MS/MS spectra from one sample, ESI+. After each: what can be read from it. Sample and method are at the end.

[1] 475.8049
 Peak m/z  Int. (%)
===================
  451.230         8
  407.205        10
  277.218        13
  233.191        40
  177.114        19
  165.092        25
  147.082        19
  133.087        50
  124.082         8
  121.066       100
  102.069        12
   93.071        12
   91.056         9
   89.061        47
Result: By mass alone: 133.087 C6H13O3+, 121.066 C8H9O+, 93.071 C7H9+, 89.061 C4H9O2+. Commonly read as 133.087 (polyethylene glycol unit), 89.061 (polyethylene glycol unit), though other structures fit. No formula scored well. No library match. RT = 6.5 min

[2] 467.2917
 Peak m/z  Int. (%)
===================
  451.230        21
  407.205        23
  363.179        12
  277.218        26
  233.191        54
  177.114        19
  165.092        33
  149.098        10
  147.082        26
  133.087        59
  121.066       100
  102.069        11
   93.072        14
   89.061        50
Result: By mass alone: 149.098 C10H13O+, 133.087 C6H13O3+, 121.066 C8H9O+. Commonly read as 133.087 (polyethylene glycol unit), though other structures fit. No formula scored well. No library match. RT = 6.6 min

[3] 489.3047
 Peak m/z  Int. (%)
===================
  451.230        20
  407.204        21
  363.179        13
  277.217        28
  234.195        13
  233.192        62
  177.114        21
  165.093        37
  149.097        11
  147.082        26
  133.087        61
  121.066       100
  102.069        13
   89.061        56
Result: By mass alone: 133.087 C6H13O3+, 121.066 C8H9O+, 89.061 C4H9O2+. Commonly read as 133.087 (polyethylene glycol unit), 89.061 (polyethylene glycol unit), though other structures fit. No formula scored well. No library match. RT = 6.6 min

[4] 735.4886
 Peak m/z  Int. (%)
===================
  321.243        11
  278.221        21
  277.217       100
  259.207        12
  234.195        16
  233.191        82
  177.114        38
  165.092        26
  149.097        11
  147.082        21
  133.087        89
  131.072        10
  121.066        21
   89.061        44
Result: [M+H]+ of C38H70O13; a weak lead is CCCCCCCCc1ccc(OCCOCCOCCOCCOCCOCCOCCOCCOCCOCCOCCOCCO)cc1 or something close to it. RT = 6.6 min.
Fragment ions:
  m/z 321.243 C20H33O3+
  m/z 277.217 C18H29O2+
  m/z 259.207 C18H27O+
  m/z 233.191 C16H25O+
  m/z 177.114 C8H17O4+
  m/z 165.092 C10H13O2+
  m/z 149.097 C10H13O+
  m/z 147.082 C10H11O+
  m/z 133.087 C6H13O3+
  m/z 131.072 C6H11O3+
  m/z 121.066 C8H9O+
  m/z 89.061 C4H9O2+
Structure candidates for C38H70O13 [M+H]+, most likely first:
  0.30 CC(C)(C)CC(C)(C)c1ccc(OCCOCCOCCOCCOCCOCCOCCOCCOCCOCCOCCOCCO)cc1
  0.16 CCCCCCCCc1ccc(OCCOCCOCCOCCOCCOCCOCCOCCOCCOCCOCCOCCO)cc1
  0.54 other

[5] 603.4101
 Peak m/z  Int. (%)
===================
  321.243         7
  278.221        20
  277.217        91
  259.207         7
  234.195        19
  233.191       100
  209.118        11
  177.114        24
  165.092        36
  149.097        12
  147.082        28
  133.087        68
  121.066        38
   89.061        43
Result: [M+H]+ of C32H58O10; best candidate, uncertain: Igepal CA, CC(C)(C)CC(C)(C)c1ccc(OCCOCCOCCOCCOCCOCCOCCOCCOCCO)cc1. Class: Benzene and substituted derivatives. RT = 6.6 min.
Fragment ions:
  m/z 321.243 C20H33O3+
  m/z 277.217 C18H29O2+
  m/z 259.207 C18H27O+
  m/z 233.191 C16H25O+
  m/z 209.118 C12H17O3+
  m/z 177.114 C8H17O4+
  m/z 165.092 C10H13O2+
  m/z 149.097 C10H13O+
  m/z 147.082 C10H11O+
  m/z 133.087 C6H13O3+
  m/z 121.066 C8H9O+
  m/z 89.061 C4H9O2+
Structure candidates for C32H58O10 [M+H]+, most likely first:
  0.55 Igepal CA, CC(C)(C)CC(C)(C)c1ccc(OCCOCCOCCOCCOCCOCCOCCOCCOCCO)cc1
  0.45 other

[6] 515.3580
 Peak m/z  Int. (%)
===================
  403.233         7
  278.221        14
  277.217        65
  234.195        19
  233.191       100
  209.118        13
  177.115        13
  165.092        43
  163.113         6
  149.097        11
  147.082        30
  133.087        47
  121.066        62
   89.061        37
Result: [M+H]+ of C28H50O8; best candidate, uncertain: CC(C)(C)CC(C)(C)c1ccc(OCCOCCOCCOCCOCCOCCOCCO)cc1. Class: Benzene and substituted derivatives. RT = 6.6 min.
Fragment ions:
  m/z 277.217 C18H29O2+
  m/z 233.191 C16H25O+
  m/z 209.118 C12H17O3+
  m/z 165.092 C10H13O2+
  m/z 163.113 C11H15O+
  m/z 149.097 C10H13O+
  m/z 147.082 C10H11O+
  m/z 121.066 C8H9O+
Structure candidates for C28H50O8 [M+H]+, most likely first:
  0.65 CC(C)(C)CC(C)(C)c1ccc(OCCOCCOCCOCCOCCOCCOCCO)cc1
  0.03 CCCCCCCCc1ccc(OCCOCCOCCOCCOCCOCCOCCO)cc1
  0.32 other

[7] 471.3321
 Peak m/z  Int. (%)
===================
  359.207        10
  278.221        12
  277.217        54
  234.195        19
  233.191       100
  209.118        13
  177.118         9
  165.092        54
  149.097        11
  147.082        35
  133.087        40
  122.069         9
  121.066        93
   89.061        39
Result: [M+H]+ of C26H46O7; best candidate, uncertain: CC(C)(C)CC(C)(C)c1ccc(OCCOCCOCCOCCOCCOCCO)cc1. RT = 6.6 min.
Fragment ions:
  m/z 359.207 C18H31O7+
  m/z 277.217 C18H29O2+
  m/z 233.191 C16H25O+
  m/z 209.118 C12H17O3+
  m/z 165.092 C10H13O2+
  m/z 149.097 C10H13O+
  m/z 147.082 C10H11O+
  m/z 121.066 C8H9O+
Structure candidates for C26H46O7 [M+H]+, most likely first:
  0.64 CC(C)(C)CC(C)(C)c1ccc(OCCOCCOCCOCCOCCOCCO)cc1
  0.36 other

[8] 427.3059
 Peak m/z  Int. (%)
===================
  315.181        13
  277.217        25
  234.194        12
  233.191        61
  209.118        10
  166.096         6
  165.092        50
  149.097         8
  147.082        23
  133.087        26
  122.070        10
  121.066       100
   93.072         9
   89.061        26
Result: Likely CC(C)(C)CC(C)(C)c1ccc(OCCOCCOCCOCCOCCO)cc1 (C24H42O6, [M+H]+). Class: Benzene and substituted derivatives. RT = 6.6 min.
Fragment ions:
  m/z 315.181 C16H27O6+ (piece *c1ccc(OCCOCCOCCOCCOCCO)cc1)
  m/z 277.217 C18H29O2+ (piece *CCOCCOc1ccc(C(C)(C)CC(C)(C)C)cc1)
  m/z 233.191 C16H25O+ (piece *CCOc1ccc(C(C)(C)CC(C)(C)C)cc1)
  m/z 209.118 C12H17O3+
  m/z 165.092 C10H13O2+
  m/z 149.097 C10H13O+
  m/z 147.082 C10H11O+
  m/z 121.066 C8H9O+
Structure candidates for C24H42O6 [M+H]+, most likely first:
  0.72 CC(C)(C)CC(C)(C)c1ccc(OCCOCCOCCOCCOCCO)cc1
  0.03 CCCCCC(C)(C)c1ccc(OCCOCCOCCOCCOCCO)cc1
  0.25 other

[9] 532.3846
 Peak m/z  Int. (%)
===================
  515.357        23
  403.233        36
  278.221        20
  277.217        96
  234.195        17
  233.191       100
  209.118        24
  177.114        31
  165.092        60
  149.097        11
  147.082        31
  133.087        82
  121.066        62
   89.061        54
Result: Likely CC(C)(C)CC(C)(C)c1ccc(OCCOCCOCCOCCOCCOCCOCCO)cc1 (C28H50O8, [M+NH4]+). Class: Benzene and substituted derivatives. RT = 6.7 min.
Fragment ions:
  m/z 277.217 C18H29O2+ (piece *CCOCCOc1ccc(C(C)(C)CC(C)(C)C)cc1)
  m/z 233.191 C16H25O+ (piece *CCOc1ccc(C(C)(C)CC(C)(C)C)cc1)
  m/z 209.118 C12H17O3+
  m/z 165.092 C10H13O2+
  m/z 149.097 C10H13O+
  m/z 147.082 C10H11O+
  m/z 121.066 C8H9O+
Structure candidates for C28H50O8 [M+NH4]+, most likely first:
  0.76 CC(C)(C)CC(C)(C)c1ccc(OCCOCCOCCOCCOCCOCCOCCO)cc1
  0.24 other

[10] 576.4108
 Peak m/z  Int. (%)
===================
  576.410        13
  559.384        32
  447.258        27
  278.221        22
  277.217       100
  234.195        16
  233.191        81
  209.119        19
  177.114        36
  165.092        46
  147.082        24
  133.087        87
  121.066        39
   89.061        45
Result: [M+NH4]+ of C30H54O9; best candidate, uncertain: Anapoe-X-114, CC(C)(C)CC(C)(C)c1ccc(OCCOCCOCCOCCOCCOCCOCCOCCO)cc1. Class: Benzene and substituted derivatives. RT = 6.7 min.
Fragment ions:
  m/z 576.410 C30H58NO9+ precursor
  m/z 277.217 C18H29O2+
  m/z 233.191 C16H25O+
  m/z 209.119 C12H17O3+
  m/z 177.114 C8H17O4+
  m/z 165.092 C10H13O2+
  m/z 147.082 C10H11O+
  m/z 133.087 C6H13O3+
  m/z 121.066 C8H9O+
  m/z 89.061 C4H9O2+
Structure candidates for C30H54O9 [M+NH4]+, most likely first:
  0.59 Anapoe-X-114, CC(C)(C)CC(C)(C)c1ccc(OCCOCCOCCOCCOCCOCCOCCOCCO)cc1
  0.41 other

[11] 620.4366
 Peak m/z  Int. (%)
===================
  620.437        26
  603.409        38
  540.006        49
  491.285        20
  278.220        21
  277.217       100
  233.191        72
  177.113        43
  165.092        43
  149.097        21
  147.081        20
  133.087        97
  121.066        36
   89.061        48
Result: [M+NH4]+ of C32H58O10; a weak lead is CCCCCCCCc1ccc(OCCOCCOCCOCCOCCOCCOCCOCCOCCO)cc1 or something close to it. Class: Benzene and substituted derivatives. RT = 6.7 min.
Fragment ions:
  m/z 620.437 C32H62NO10+ precursor
  m/z 277.217 C18H29O2+
  m/z 233.191 C16H25O+
  m/z 177.113 C8H17O4+
  m/z 165.092 C10H13O2+
  m/z 149.097 C10H13O+
  m/z 147.081 C10H11O+
  m/z 133.087 C6H13O3+
  m/z 121.066 C8H9O+
  m/z 89.061 C4H9O2+
Structure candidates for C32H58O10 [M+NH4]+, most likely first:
  0.30 Igepal CA, CC(C)(C)CC(C)(C)c1ccc(OCCOCCOCCOCCOCCOCCOCCOCCOCCO)cc1
  0.13 CCCCCCCCc1ccc(OCCOCCOCCOCCOCCOCCOCCOCCOCCO)cc1
  0.04 CC(C)CCCCCc1ccc(OCCOCCOCCOCCOCCOCCOCCOCCOCCO)cc1
  0.53 other

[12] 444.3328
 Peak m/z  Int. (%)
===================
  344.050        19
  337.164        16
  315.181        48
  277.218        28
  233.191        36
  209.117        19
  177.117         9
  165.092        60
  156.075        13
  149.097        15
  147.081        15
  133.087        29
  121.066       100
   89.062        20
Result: [M+NH4]+ of C24H42O6; best candidate, uncertain: CC(C)(C)CC(C)(C)c1ccc(OCCOCCOCCOCCOCCO)cc1. RT = 6.8 min.
Fragment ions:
  m/z 315.181 C16H27O6+
  m/z 233.191 C16H25O+
  m/z 165.092 C10H13O2+
  m/z 149.097 C10H13O+
  m/z 147.081 C10H11O+
  m/z 121.066 C8H9O+
Structure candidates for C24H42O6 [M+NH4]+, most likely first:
  0.66 CC(C)(C)CC(C)(C)c1ccc(OCCOCCOCCOCCOCCO)cc1
  0.04 CCCCCC(C)(C)c1ccc(OCCOCCOCCOCCOCCO)cc1
  0.30 other

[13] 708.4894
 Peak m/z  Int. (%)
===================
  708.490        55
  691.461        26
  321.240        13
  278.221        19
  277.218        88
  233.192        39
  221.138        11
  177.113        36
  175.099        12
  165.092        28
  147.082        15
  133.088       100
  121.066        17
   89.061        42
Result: [M+NH4]+ of C36H66O12; best candidate, uncertain: Octoxynol-11, CC(C)(C)CC(C)(C)c1ccc(OCCOCCOCCOCCOCCOCCOCCOCCOCCOCCOCCO)cc1. RT = 6.8 min.
Fragment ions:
  m/z 708.490 C36H70NO12+ precursor
  m/z 277.218 C18H29O2+
  m/z 233.192 C16H25O+
  m/z 177.113 C8H17O4+
  m/z 165.092 C10H13O2+
  m/z 147.082 C10H11O+
  m/z 133.088 C6H13O3+
  m/z 121.066 C8H9O+
  m/z 89.061 C4H9O2+
Structure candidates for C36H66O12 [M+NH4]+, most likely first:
  0.55 Octoxynol-11, CC(C)(C)CC(C)(C)c1ccc(OCCOCCOCCOCCOCCOCCOCCOCCOCCOCCOCCO)cc1
  0.08 CCCCCCCCc1ccc(OCCOCCOCCOCCOCCOCCOCCOCCOCCOCCOCCO)cc1
  0.37 other

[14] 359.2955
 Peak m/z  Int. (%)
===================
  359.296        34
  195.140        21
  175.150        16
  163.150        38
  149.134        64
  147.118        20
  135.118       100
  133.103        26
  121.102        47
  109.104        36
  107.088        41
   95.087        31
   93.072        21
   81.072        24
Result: [M+H-H2O]+ of C24H40O3; best candidate, uncertain: Lithocholic acid, CC(CCC(=O)O)C1CCC2C3CCC4CC(O)CCC4(C)C3CCC12C. Class: Steroids and steroid derivatives. RT = 6.8 min.
Fragment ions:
  m/z 359.296 C24H39O2+ precursor
  m/z 195.140 C12H19O2+
  m/z 175.150 C13H19+
  m/z 163.150 C12H19+
  m/z 149.134 C11H17+
  m/z 147.118 C11H15+
  m/z 135.118 C10H15+
  m/z 133.103 C10H13+
  m/z 121.102 C9H13+
  m/z 95.087 C7H11+
Structure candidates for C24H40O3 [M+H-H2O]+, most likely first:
  0.60 Lithocholic acid, CC(CCC(=O)O)C1CCC2C3CCC4CC(O)CCC4(C)C3CCC12C
  0.04 CC(CCC(=O)O)C1CCC2C3CCC4CCCC(O)C4(C)C3CCC12C
  0.03 7alpha-Hydroxy-5beta-cholan-24-oic Acid, CC(CCC(=O)O)C1CCC2C3C(O)CC4CCCCC4(C)C3CCC12C
  0.33 other

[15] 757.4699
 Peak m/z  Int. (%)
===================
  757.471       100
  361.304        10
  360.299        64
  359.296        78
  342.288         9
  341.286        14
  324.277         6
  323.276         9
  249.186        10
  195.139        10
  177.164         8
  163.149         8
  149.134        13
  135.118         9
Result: By mass alone: 163.149 C12H19+, 149.134 C11H17+, 135.118 C10H15+. No formula scored well. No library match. RT = 6.8 min

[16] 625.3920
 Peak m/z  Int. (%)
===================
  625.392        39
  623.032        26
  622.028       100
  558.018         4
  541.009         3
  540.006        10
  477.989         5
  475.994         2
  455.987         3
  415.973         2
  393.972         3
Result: Ion formula probably C32H58NaO10+. Another ion of the same compound would help confirm this. Some main peaks are unassigned, so the spectrum may be mixed. RT = 6.9 min

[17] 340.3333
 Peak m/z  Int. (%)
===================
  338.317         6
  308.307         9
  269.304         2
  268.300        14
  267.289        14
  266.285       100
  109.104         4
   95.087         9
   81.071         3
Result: Tentative formulas, best first: C20H42N3O+ (46% of fragment height). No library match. RT = 6.9 min

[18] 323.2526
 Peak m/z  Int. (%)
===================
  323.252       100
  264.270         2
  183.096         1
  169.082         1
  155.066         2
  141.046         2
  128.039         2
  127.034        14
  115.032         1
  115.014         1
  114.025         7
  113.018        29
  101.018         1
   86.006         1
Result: Tentative formulas, best first: C19H35N2S+ (79% of fragment height). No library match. RT = 6.9 min

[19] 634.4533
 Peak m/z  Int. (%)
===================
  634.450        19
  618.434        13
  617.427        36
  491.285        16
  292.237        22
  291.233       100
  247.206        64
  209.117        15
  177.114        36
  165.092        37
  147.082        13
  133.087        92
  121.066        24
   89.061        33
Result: [M+NH4]+ of C33H60O10; best candidate, uncertain: Nonoxynol-9, CCCCCCCCCc1ccc(OCCOCCOCCOCCOCCOCCOCCOCCOCCO)cc1. RT = 7.0 min.
Fragment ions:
  m/z 634.450 C33H64NO10+ precursor
  m/z 291.233 C19H31O2+
  m/z 177.114 C8H17O4+
  m/z 165.092 C10H13O2+
  m/z 147.082 C10H11O+
  m/z 133.087 C6H13O3+
  m/z 121.066 C8H9O+
Structure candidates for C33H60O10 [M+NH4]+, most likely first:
  0.54 Nonoxynol-9, CCCCCCCCCc1ccc(OCCOCCOCCOCCOCCOCCOCCOCCOCCO)cc1
  0.07 CCC(C)CCC(CC)c1ccc(OCCOCCOCCOCCOCCOCCOCCOCCOCCO)cc1
  0.06 CCC(C)CC(C)(CC)c1ccc(OCCOCCOCCOCCOCCOCCOCCOCCOCCO)cc1
  0.05 CCCCCCC(C)(C)c1ccc(OCCOCCOCCOCCOCCOCCOCCOCCOCCO)cc1
  0.28 other

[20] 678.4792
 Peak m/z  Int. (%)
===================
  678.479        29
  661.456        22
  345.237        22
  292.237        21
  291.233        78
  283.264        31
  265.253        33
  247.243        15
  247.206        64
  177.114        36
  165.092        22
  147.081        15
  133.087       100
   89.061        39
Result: [M+NH4]+ of C35H64O11; a weak lead is CCCCCCCCCc1ccc(OCCOCCOCCOCCOCCOCCOCCOCCOCCOCCO)cc1 or something close to it. RT = 7.0 min.
Fragment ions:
  m/z 678.479 C35H68NO11+ precursor
  m/z 661.456 C35H65O11+ (loss of NH3)
  m/z 291.233 C19H31O2+
  m/z 283.264 C18H35O2+
  m/z 265.253 C18H33O+
  m/z 247.243 C18H31+
  m/z 177.114 C8H17O4+
  m/z 165.092 C10H13O2+
  m/z 147.081 C10H11O+
  m/z 133.087 C6H13O3+
  m/z 89.061 C4H9O2+
Structure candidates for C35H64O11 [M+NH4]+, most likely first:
  0.27 CCCCCCCCCc1ccc(OCCOCCOCCOCCOCCOCCOCCOCCOCCOCCO)cc1
  0.16 CCCCCCC(C)(C)c1ccc(OCCOCCOCCOCCOCCOCCOCCOCCOCCOCCO)cc1
  0.04 CC(C)CC(C)CC(C)c1ccc(OCCOCCOCCOCCOCCOCCOCCOCCOCCOCCO)cc1
  0.53 other

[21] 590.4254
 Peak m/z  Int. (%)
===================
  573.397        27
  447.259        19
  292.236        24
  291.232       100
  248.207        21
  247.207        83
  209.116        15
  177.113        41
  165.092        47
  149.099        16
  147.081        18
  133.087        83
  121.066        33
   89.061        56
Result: [M+NH4]+ of C31H56O9; a weak lead is CCCCCCCCCc1ccc(OCCOCCOCCOCCOCCOCCOCCOCCO)cc1 or something close to it. Class: Benzene and substituted derivatives. RT = 7.0 min.
Fragment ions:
  m/z 291.232 C19H31O2+
  m/z 247.207 C17H27O+
  m/z 165.092 C10H13O2+
  m/z 147.081 C10H11O+
  m/z 121.066 C8H9O+
Structure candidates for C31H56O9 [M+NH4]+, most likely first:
  0.19 CCCCCCC(C)(C)c1ccc(OCCOCCOCCOCCOCCOCCOCCOCCO)cc1
  0.19 CCCCCCCCCc1ccc(OCCOCCOCCOCCOCCOCCOCCOCCO)cc1
  0.62 other

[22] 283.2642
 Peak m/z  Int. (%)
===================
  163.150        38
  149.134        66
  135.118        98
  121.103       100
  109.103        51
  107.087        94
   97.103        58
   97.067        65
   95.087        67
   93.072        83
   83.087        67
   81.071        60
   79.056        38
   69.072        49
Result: Likely formula C18H34O2 ([M+H]+, ion C18H35O2+). Class: Fatty Acyls. RT = 7.0 min.
Fragment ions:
  m/z 149.134 C11H17+
  m/z 135.118 C10H15+
  m/z 121.103 C9H13+
  m/z 109.103 C8H13+
  m/z 107.087 C8H11+
  m/z 97.103 C7H13+
  m/z 97.067 C6H9O+
  m/z 95.087 C7H11+
  m/z 83.087 C6H11+
  m/z 81.071 C6H9+

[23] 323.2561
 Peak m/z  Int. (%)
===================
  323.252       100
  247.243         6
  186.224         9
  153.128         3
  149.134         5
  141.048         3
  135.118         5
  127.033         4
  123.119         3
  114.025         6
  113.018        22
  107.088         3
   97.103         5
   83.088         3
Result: By mass alone: 97.103 C7H13+. No formula scored well. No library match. RT = 7.0 min

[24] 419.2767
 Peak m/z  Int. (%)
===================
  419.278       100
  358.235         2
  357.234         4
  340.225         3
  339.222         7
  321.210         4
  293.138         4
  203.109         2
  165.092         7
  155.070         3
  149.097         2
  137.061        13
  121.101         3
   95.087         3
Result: Ion formula probably C23H40NaO5+. Another ion of the same compound would help confirm this. RT = 7.1 min.
Fragment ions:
  m/z 419.278 C23H40NaO5+ precursor
  m/z 321.210 C19H29O4+ (loss of C4H11NaO)
  m/z 293.138 C14H22NaO5+
  m/z 203.109 C13H15O2+
  m/z 165.092 C10H13O2+
  m/z 155.070 C6H12NaO3+
  m/z 149.097 C10H13O+
  m/z 137.061 C8H9O2+
  m/z 121.101 C9H13+
  m/z 95.087 C7H11+

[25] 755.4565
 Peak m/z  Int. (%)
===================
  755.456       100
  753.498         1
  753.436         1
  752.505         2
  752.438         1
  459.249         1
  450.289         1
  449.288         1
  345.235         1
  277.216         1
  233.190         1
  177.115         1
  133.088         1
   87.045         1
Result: Ion formula probably C38H68NaO13+. Another ion of the same compound would help confirm this. RT = 7.1 min

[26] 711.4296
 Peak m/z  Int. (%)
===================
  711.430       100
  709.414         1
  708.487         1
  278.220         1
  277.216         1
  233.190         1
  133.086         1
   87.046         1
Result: Ion formula C36H64NaO12+; adduct and structure open. Another ion of the same compound would help confirm this. RT = 7.1 min

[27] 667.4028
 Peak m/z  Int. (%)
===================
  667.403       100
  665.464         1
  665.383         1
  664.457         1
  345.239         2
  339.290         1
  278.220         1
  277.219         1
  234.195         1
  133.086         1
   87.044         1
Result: Ion formula C34H60NaO11+; adduct and structure open. Another ion of the same compound would help confirm this. RT = 7.1 min

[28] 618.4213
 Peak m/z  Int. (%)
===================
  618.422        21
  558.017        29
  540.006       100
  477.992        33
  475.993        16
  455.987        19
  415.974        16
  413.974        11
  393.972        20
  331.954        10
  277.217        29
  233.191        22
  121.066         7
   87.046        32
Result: Ion formula C32H60NO10+; adduct and structure open. Some main peaks are unassigned, so the spectrum may be mixed. RT = 7.2 min

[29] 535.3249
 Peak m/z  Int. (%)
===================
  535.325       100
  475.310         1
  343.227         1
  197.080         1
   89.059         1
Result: Ion formula probably C28H48NaO8+. A better scan would help confirm this. RT = 7.2 min.
Fragment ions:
  m/z 535.325 C28H48NaO8+ precursor
  m/z 475.310 C28H43O6+ (loss of H5NaO2)
  m/z 343.227 C20H32NaO3+
  m/z 197.080 C8H14NaO4+

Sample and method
Organism: Homo sapiens
Mass spectrometer: maXis
Preparation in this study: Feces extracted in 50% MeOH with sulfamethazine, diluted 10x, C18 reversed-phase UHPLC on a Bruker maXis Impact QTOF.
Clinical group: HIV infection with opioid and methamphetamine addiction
Treatment: with buffer
Method: C18 RP-UHPLC, Bruker maXis Impact
Extract: 50% methanol
Material: feces
Project: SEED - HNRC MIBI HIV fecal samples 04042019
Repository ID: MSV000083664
